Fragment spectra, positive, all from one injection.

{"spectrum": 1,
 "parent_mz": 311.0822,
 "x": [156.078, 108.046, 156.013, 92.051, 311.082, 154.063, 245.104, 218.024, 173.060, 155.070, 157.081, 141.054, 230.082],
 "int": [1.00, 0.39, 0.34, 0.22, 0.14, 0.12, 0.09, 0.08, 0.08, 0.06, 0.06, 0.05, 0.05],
 "assignment": ["C6H10N3O2+ (*Nc1cc(OC)nc(OC)n1)", "C6H6NO+", "C6H6NO2S+ (*S(=O)(=O)c1ccc(N)cc1)", "C6H6N+ (*c1ccc(N)cc1)", "C12H15N4O4S+ (precursor)", "C6H8N3O2+ (*Nc1cc(OC)nc(OC)n1)", "C12H13N4O2+ (H2O2S lost)", "", "", "", "", "", ""]}
Interpretation: Likely Sulfadimethoxine, COc1cc(NS(=O)(=O)c2ccc(N)cc2)nc(OC)n1 (C12H14N4O4S, [M+H]+). Class: Benzene and substituted derivatives. Retention 262 s.
Chance of each structure for C12H14N4O4S [M+H]+: Sulfadimethoxine, COc1cc(NS(=O)(=O)c2ccc(N)cc2)nc(OC)n1 79% | sulphamoprine, COc1cc(OC)nc(NS(=O)(=O)c2ccc(N)cc2)n1 9% | Sulfadoxine, COc1ncnc(NS(=O)(=O)c2ccc(N)cc2)c1OC 5% | other 7%

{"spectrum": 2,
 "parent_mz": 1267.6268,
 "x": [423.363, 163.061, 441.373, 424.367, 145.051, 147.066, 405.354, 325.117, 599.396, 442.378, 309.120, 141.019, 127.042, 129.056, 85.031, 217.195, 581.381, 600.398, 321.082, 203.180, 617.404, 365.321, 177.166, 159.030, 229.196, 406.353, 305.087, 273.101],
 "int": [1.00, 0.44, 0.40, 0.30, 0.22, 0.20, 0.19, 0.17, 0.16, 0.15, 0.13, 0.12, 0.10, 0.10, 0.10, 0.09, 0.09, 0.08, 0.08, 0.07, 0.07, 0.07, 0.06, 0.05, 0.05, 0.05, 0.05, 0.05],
 "assignment": ["C30H47O+", "C6H11O5+", "C30H49O2+", "", "C6H9O4+", "C6H11O4+", "C30H45+", "C12H21O10+", "", "", "C12H21O9+", "C6H5O4+", "C6H7O3+", "C6H9O3+", "C4H5O2+", "C16H25+", "", "", "", "C15H23+", "", "C27H41+", "C13H21+", "C6H7O5+", "C17H25+", "", "", "C12H17O7+"]}
Interpretation: Tentatively CC1OC(OC2C(OC3C(OC4CCC5(C)C(CCC6(C)C5CC=C5C7CC(C)(C)CC(OC8OC(CO)C(O)C(O)C8OC8OC(CO)C(O)C(O)C8O)C7(C)CCC56C)C4(C)CO)OC(C(=O)O)C(O)C3O)OC(CO)C(O)C2O)C(O)C(O)C1O or a related isomer (C60H98O28, [M+H]+). Class: Prenol lipids. Retention 267 s.

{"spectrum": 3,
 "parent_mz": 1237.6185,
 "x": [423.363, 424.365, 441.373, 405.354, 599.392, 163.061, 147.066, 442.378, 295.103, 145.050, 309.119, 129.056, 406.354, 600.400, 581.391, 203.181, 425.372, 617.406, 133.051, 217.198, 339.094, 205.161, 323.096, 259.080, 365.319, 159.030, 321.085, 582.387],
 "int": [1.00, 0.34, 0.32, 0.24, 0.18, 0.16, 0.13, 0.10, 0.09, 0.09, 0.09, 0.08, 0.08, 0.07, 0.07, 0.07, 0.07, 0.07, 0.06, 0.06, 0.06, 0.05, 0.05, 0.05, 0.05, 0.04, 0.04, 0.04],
 "assignment": ["C30H47O+", "", "C30H49O2+", "C30H45+", "", "C6H11O5+", "C6H11O4+", "", "C11H19O9+", "C6H9O4+", "", "C6H9O3+", "", "", "", "C15H23+", "", "", "C5H9O4+", "C16H25+", "C12H19O11+", "C14H21O+", "C19H15O5+", "C18H11O2+", "", "C6H7O5+", "C12H17O10+", ""]}
Interpretation: Tentatively CC1OC(OC2C(OC3C(OC4CCC5(C)C(CCC6(C)C5CC=C5C7CC(C)(C)CC(OC8OCC(O)C(O)C8OC8OC(CO)C(O)C(O)C8O)C7(C)CCC56C)C4(C)CO)OC(C(=O)O)C(O)C3O)OC(CO)C(O)C2O)C(O)C(O)C1O or a related isomer (C59H96O27, [M+H]+). Retention 284 s.
Chance of each structure for C59H96O27 [M+H]+: CC1OC(OC2C(OC3C(C(=O)O)OC(OC4CCC5(C)C(CCC6(C)C5CCC57OCC8(CCC(C)(C)CC85)C(O)CC67C)C4(C)C)C(OC4OC(CO)C(OC5OC(CO)C(O)C5O)C(O)C4O)C3O)OC(CO)C(O)C2O)C(O)C(O)C1O 7% | CC1OC(OC2C(OC3C(O)C(C(=O)O)OC(OC4CCC5(C)C(CCC6(C)C5CCC57OCC8(CCC(C)(C)CC85)C(O)CC67C)C4(C)C)C3OC3OC(CO)C(OC4OCC(O)C(O)C4O)C(O)C3O)OC(CO)C(O)C2O)C(O)C(O)C1O 6% | CC1OC(OC2C(OC3C(OC4CCC5(C)C(CCC6(C)C5CC=C5C7CC(C)(C)CC(OC8OCC(O)C(O)C8OC8OC(CO)C(O)C(O)C8O)C7(C)CCC56C)C4(C)CO)OC(C(=O)O)C(O)C3O)OC(CO)C(O)C2O)C(O)C(O)C1O 4% | other 83%

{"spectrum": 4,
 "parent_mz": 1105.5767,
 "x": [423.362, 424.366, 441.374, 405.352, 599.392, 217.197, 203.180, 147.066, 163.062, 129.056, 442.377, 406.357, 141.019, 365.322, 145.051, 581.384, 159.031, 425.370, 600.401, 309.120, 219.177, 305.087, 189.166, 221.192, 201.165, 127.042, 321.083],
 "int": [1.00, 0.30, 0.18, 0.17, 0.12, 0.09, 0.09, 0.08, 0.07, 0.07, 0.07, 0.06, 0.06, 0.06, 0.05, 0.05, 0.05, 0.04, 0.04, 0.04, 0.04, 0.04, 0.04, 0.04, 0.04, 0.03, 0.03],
 "assignment": ["C30H47O+", "", "C30H49O2+", "C30H45+", "", "C16H25+", "C15H23+", "C6H11O4+", "C6H11O5+", "C6H9O3+", "", "", "C6H5O4+", "C27H41+", "C6H9O4+", "", "C6H7O5+", "", "", "C12H21O9+", "C15H23O+", "", "", "", "", "", ""]}
Interpretation: Tentatively CC1OC(OC2C(OC3C(OC4C(OC5CCC6(C)C(CCC7(C)C6CC=C6C8CC(C)(C)CC(O)C8(C)CCC67C)C5(C)CO)OC(C(=O)O)C(O)C4O)OC(CO)C(O)C3O)OC(CO)C(O)C2O)C(O)C(O)C1O or a related isomer (C54H88O23, [M+H]+). Class: Prenol lipids. Retention 288 s.
Chance of each structure for C54H88O23 [M+H]+: Primulic acid, CC1OC(OC2C(OC3CCC4(C)C(CCC5(C)C4CC=C4C6CC(C)(C)CCC6(CO)C(O)CC45C)C3(C)C)OC(C(=O)O)C(OC3OC(COC4OC(CO)C(O)C(O)C4O)C(O)C(O)C3O)C2O)C(O)C(O)C1O 9% | CC1OC(OC2C(OC3OC(CO)C(O)C(O)C3OC3OC(CO)C(O)C(O)C3O)OC(C(=O)OC3CCC4(C)C(CCC5(C)C4CC=C4C6CC(C)(C)CCC6(CO)C(O)CC45C)C3(C)C)C(O)C2O)C(O)C(O)C1O 7% | CC1OC(OC2C(OC3C(OC4C(OC5CCC6(C)C(CCC7(C)C6CC=C6C8CC(C)(C)CC(O)C8(C)CCC67C)C5(C)CO)OC(C(=O)O)C(O)C4O)OC(CO)C(O)C3O)OC(CO)C(O)C2O)C(O)C(O)C1O 5% | Comploside II, CC1OC(OC2C(OC3C(OC4CCC5(C)C(CCC6(C)C5CC=C5C7CC(C)(C)CC(OC8OC(CO)C(O)C(O)C8O)C7(C)CCC56C)C4(C)CO)OC(C(=O)O)C(O)C3O)OC(CO)C(O)C2O)C(O)C(O)C1O 5% | other 74%

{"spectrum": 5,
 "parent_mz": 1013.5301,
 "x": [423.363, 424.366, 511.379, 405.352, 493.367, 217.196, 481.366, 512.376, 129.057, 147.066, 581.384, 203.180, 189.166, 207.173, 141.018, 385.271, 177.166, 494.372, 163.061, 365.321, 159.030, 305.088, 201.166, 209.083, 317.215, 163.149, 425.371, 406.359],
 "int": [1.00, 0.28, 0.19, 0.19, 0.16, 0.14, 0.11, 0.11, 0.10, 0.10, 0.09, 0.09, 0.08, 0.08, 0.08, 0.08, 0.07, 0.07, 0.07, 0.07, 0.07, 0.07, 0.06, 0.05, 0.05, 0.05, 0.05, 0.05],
 "assignment": ["C30H47O+", "", "C33H51O4+", "C30H45+", "C33H49O3+", "C16H25+", "", "", "C6H9O3+", "C6H11O4+", "C36H53O6+", "C15H23+", "C14H21+", "", "C6H5O4+", "", "C13H21+", "", "C6H11O5+", "C27H41+", "C6H7O5+", "C12H17O9+", "C15H21+", "", "C20H29O3+", "C12H19+", "", ""]}
Interpretation: Likely formula C51H80O20 ([M+H]+, ion C51H81O20+). Retention 352 s.
Chance of each structure for C51H80O20 [M+H]+: CC1OC(OC2C(OC3C(OC4CCC5(C)C(CCC6(C)C5CC=C5C7CC(C)(C)CC(OC=CC(=O)O)C7(C)CCC56C)C4(C)CO)OC(C(=O)O)C(O)C3O)OC(CO)C(O)C2O)C(O)C(O)C1O 45% | other 55%

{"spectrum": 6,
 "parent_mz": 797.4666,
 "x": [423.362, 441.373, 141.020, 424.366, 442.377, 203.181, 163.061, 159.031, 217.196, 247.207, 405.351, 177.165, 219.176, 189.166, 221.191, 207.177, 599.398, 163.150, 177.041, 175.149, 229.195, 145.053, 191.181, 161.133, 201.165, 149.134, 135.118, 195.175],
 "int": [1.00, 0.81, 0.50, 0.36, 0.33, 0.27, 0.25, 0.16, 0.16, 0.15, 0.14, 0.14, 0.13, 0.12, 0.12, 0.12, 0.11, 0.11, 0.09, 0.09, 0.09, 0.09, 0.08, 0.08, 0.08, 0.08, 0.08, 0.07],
 "assignment": ["C30H47O+", "C30H49O2+", "C6H5O4+", "", "", "C15H23+", "C6H11O5+", "C6H7O5+", "C16H25+", "C17H27O+", "C30H45+", "C13H21+", "C15H23O+", "C14H21+", "C15H25O+", "C14H23O+", "C36H55O7+", "C12H19+", "C6H9O6+", "C13H19+", "C17H25+", "C6H9O4+", "C14H23+", "C12H17+", "C15H21+", "C11H17+", "C10H15+", "C13H23O+"]}
Interpretation: Tentatively Soyasaponin III, CC1(C)CC(O)C2(C)CCC3(C)C(=CCC4C5(C)CCC(OC6OC(C(=O)O)C(O)C(O)C6OC6OC(CO)C(O)C(O)C6O)C(C)(CO)C5CCC43C)C2C1 or a related isomer (C42H68O14, [M+H]+). Class: Prenol lipids. Retention 353 s.
Chance of each structure for C42H68O14 [M+H]+: Soyasaponin III, CC1(C)CC(O)C2(C)CCC3(C)C(=CCC4C5(C)CCC(OC6OC(C(=O)O)C(O)C(O)C6OC6OC(CO)C(O)C(O)C6O)C(C)(CO)C5CCC43C)C2C1 69% | CC1(C)CC2C3=CCC4C5(C)CCC(OC6OC(C(=O)O)C(O)C(O)C6OC6OC(CO)C(O)C(O)C6O)C(C)(CO)C5CCC4(C)C3(C)CCC2(C)CC1O 7% | other 24%

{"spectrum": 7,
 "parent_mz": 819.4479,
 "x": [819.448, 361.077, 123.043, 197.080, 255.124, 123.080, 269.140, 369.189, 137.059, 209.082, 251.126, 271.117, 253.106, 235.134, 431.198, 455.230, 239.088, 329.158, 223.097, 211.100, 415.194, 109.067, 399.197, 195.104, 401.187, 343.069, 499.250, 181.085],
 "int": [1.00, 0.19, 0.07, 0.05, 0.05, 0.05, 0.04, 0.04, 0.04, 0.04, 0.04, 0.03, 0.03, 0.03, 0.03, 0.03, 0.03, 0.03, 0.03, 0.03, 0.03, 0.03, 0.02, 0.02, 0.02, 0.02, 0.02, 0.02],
 "assignment": ["", "", "", "", "", "", "", "", "", "", "C12H20NaO4+", "", "", "", "", "", "", "", "", "C11H15O4+", "", "C7H9O+", "", "", "", "", "", "C8H14NaO3+"]}
Interpretation: Tentatively Soyasaponin III, CC1(C)CC(O)C2(C)CCC3(C)C(=CCC4C5(C)CCC(OC6OC(C(=O)O)C(O)C(O)C6OC6OC(CO)C(O)C(O)C6O)C(C)(CO)C5CCC43C)C2C1 or a related isomer (C42H68O14, [M+Na]+). This ion alone may not settle the call. Retention 354 s.

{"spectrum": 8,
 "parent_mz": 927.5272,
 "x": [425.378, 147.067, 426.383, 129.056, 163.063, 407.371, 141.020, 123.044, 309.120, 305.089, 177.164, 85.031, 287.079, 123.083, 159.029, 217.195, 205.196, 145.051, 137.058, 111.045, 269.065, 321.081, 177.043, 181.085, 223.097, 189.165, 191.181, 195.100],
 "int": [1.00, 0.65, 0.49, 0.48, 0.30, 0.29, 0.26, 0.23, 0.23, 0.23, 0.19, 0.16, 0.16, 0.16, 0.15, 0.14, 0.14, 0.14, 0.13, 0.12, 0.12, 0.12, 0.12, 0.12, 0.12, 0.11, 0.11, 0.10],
 "assignment": ["C30H49O+", "C6H11O4+", "", "C6H9O3+", "C6H11O5+", "C30H47+", "C6H5O4+", "", "C12H21O9+", "C12H17O9+", "C13H21+", "", "C12H15O8+", "", "C6H7O5+", "", "C15H25+", "C6H9O4+", "", "C6H7O2+", "", "", "C6H9O6+", "", "C12H15O4+", "C14H21+", "C14H23+", ""]}
Interpretation: Likely formula C48H78O17 ([M+H]+, ion C48H79O17+). Class: Organooxygen compounds. Retention 359 s.
Chance of each structure for C48H78O17 [M+H]+: CC1OC(OC2C(OC3C(OC4CCC5(C)C(CCC6(C)C5CC=C5C7CC(C)(C)CC(O)C7(C)CCC56C)C4(C)C)OC(C(=O)O)C(O)C3O)OC(CO)C(O)C2O)C(O)C(O)C1O 30% | other 70%

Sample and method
Species named by the depositors: Homo sapiens
MS platform: maXis II
Sample: material: cowpea; food description: DAGBANTUYA
Project: Foodomics - Workshop Dataset
Accession: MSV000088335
